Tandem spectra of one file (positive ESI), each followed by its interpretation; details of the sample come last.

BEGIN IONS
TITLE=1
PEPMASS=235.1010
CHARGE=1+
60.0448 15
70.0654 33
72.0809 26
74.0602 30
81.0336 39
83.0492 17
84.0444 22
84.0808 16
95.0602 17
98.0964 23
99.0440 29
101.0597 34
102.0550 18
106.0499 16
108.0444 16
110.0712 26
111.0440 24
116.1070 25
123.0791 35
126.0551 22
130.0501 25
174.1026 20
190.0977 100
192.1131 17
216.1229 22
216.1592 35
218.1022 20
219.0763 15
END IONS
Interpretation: Low-mass fragments fit 174.1026 C10H12N3+, 110.0712 C5H8N3+, 106.0499 C3H8NO3+, 101.0597 C5H9O2+, 99.0440 C5H7O2+, 95.0602 C5H7N2+, 83.0492 C5H7O+, 70.0654 C4H8N+. Often a marker: 110.0712 (histidine immonium), 70.0654 (proline immonium); isomers are possible. No formula scored well. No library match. RT = 0.3 min

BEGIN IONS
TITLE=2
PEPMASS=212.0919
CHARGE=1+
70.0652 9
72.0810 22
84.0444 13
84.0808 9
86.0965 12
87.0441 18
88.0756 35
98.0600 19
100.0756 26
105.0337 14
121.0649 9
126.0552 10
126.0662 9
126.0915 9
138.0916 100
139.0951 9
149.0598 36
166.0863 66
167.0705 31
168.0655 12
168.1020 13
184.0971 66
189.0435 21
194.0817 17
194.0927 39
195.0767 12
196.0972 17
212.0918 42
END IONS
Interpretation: C10H14NO4+; most likely C10H13NO4 as [M+H]+. No structure assigned. A better scan would help confirm this. Estimated probability 0.80. RT = 0.9 min.
Fragment ions: 212.0918 = precursor; 194.0817 = C10H12NO3+ (loss of H2O); 184.0971 = C9H14NO3+ (loss of CO); 168.1020 = C9H14NO2+ (loss of CO2); 168.0655 = C8H10NO3+ (loss of C2H4O); 167.0705 = C9H11O3+ (loss of CH3NO); 166.0863 = C9H12NO2+ (loss of CH2O2); 149.0598 = C9H9O2+ (loss of CH5NO2); 138.0916 = C8H12NO+ (loss of C2H2O3); 126.0915 = C7H12NO+ (loss of C3H2O3); 126.0552 = C6H8NO2+ (loss of C4H6O2); 121.0649 = C8H9O+ (loss of C2H5NO3); 105.0337 = C7H5O+; 100.0756 = C5H10NO+; 98.0600 = C5H8NO+; 88.0756 = C4H10NO+; 87.0441 = C4H7O2+; 84.0808 = C5H10N+; 84.0444 = C4H6NO+; 72.0810 = C4H10N+; 70.0652 = C4H8N+
Structure candidates for C10H13NO4 [M+H]+, most likely first: methyldopa, CC(N)(Cc1ccc(O)c(O)c1)C(=O)O (0.15); none of these (0.85)

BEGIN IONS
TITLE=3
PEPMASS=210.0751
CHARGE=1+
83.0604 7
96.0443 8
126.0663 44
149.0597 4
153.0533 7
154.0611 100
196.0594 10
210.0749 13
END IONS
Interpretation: Low-mass fragments fit 154.0611 C6H8N3O2+, 96.0443 C5H6NO+. No formula scored well. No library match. RT = 1.4 min

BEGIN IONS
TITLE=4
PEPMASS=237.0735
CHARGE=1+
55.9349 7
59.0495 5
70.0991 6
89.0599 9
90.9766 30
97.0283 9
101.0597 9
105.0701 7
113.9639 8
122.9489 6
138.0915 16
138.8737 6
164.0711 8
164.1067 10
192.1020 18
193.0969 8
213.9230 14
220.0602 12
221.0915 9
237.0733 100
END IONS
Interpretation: Tentative composition C10H14NaO5+. This ion alone may not settle the call. RT = 1.6 min

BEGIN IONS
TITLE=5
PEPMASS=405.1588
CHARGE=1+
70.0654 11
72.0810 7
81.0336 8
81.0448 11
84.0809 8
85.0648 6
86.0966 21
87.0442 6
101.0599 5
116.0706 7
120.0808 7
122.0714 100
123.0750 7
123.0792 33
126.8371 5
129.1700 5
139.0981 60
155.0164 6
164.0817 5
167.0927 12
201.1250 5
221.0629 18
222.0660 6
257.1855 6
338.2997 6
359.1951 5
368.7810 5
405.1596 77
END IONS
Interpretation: Candidate ion formulas, none certain: C19H25N4O4S+ (93% of fragment height). The first would be C19H24N4O4S as [M+H]+. If C19H25N4O4S+: assigned ions: 221.0629 C12H13O2S+, 167.0927 C7H11N4O+, 164.0817 C8H10N3O+, 155.0164 C7H7O2S+, 139.0981 C6H11N4+, 122.0714 C6H8N3+, 120.0808 C8H10N+, 116.0706 C5H10NO2+, 101.0599 C5H9O2+, 87.0442 C4H7O2+, 86.0966 C5H12N+, 85.0648 C5H9O+, 84.0809 C5H10N+, 81.0448 C4H5N2+, 81.0336 C5H5O+, 72.0810 C4H10N+, 70.0654 C4H8N+. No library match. RT = 2.2 min

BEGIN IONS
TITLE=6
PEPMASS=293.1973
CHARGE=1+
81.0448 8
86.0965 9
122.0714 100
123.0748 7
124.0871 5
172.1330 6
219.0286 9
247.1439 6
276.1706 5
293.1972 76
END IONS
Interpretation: Tentative composition C15H25N4O2+. Estimated probability 0.53. RT = 2.2 min.
Fragment ions: 293.1972 = precursor; 276.1706 = C15H22N3O2+ (loss of NH3); 247.1439 = C14H19N2O2+ (loss of CH6N2); 172.1330 = C9H18NO2+; 124.0871 = C6H10N3+; 122.0714 = C6H8N3+; 86.0965 = C5H12N+; 81.0448 = C4H5N2+

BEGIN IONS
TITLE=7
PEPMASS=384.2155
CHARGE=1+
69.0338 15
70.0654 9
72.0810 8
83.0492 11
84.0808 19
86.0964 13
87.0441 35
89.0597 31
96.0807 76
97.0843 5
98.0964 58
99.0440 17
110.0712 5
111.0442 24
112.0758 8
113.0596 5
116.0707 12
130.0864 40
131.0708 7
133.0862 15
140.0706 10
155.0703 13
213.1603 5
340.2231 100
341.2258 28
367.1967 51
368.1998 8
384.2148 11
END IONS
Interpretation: Low-mass fragments fit 155.0703 C8H11O3+, 140.0706 C7H10NO2+, 133.0862 C6H13O3+, 131.0708 C6H11O3+, 130.0864 C6H12NO2+, 116.0707 C5H10NO2+, 113.0596 C6H9O2+, 112.0758 C6H10NO+, 111.0442 C6H7O2+, 110.0712 C5H8N3+, 99.0440 C5H7O2+, 98.0964 C6H12N+, 96.0807 C6H10N+, 89.0597 C4H9O2+, 87.0441 C4H7O2+, 86.0964 C5H12N+, 84.0808 C5H10N+, 83.0492 C5H7O+, 72.0810 C4H10N+, 70.0654 C4H8N+, 69.0338 C4H5O+. Often a marker: 89.0597 (polyethylene glycol unit), 84.0808 (lysine or pipecolate immonium); isomers are possible. No formula scored well. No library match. RT = 2.2 min

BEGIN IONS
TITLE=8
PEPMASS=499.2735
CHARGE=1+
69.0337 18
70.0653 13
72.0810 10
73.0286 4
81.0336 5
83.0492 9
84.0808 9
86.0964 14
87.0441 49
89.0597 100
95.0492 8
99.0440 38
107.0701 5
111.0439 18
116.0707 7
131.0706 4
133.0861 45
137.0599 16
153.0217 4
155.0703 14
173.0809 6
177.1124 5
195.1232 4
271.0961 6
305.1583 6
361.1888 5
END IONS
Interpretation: Low-mass fragments fit 173.0809 C8H13O4+, 155.0703 C8H11O3+, 137.0599 C8H9O2+, 133.0861 C6H13O3+, 116.0707 C5H10NO2+, 111.0439 C6H7O2+, 99.0440 C5H7O2+, 95.0492 C6H7O+, 89.0597 C4H9O2+, 87.0441 C4H7O2+, 86.0964 C5H12N+, 84.0808 C5H10N+, 83.0492 C5H7O+, 81.0336 C5H5O+, 72.0810 C4H10N+, 70.0653 C4H8N+, 69.0337 C4H5O+. Often a marker: 133.0861 (polyethylene glycol unit), 89.0597 (polyethylene glycol unit); isomers are possible. No formula scored well. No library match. RT = 2.6 min
